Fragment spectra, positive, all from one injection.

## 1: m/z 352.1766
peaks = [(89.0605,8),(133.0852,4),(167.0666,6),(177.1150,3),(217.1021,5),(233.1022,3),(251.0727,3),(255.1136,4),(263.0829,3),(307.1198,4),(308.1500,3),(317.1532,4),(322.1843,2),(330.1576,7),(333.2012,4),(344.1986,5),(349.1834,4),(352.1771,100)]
Losses from the precursor: C2H7N to 307.1198. By mass alone: 89.0605 C4H9O2+. Possible markers: 89.0605 (polyethylene glycol unit). Formula: undetermined. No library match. RT 175 s.

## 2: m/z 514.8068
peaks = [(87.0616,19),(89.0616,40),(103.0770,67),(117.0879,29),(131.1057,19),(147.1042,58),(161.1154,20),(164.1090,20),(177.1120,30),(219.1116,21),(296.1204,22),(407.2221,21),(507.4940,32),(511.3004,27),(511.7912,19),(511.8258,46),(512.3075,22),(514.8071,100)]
By mass alone: 103.0770 C5H11O2+, 89.0616 C4H9O2+. Possible markers: 89.0616 (polyethylene glycol unit). Formula: undetermined. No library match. RT 269 s.

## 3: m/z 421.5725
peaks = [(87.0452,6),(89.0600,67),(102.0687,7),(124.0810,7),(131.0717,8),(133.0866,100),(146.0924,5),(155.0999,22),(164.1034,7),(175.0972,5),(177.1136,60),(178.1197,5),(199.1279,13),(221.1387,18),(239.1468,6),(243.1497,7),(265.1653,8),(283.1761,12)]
By mass alone: 89.0600 C4H9O2+, 87.0452 C4H7O2+. Possible markers: 89.0600 (polyethylene glycol unit). Formula: undetermined. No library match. RT 218 s.

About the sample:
Sample origin: Homo sapiens
MS platform: maXis
Extract: ethanol-water 1:1
Clinical group: healthy
Method: C18 reverse phase, ESI positive, maXis
Material: facial skin swab
Title: Shiseido skin samples
Accession: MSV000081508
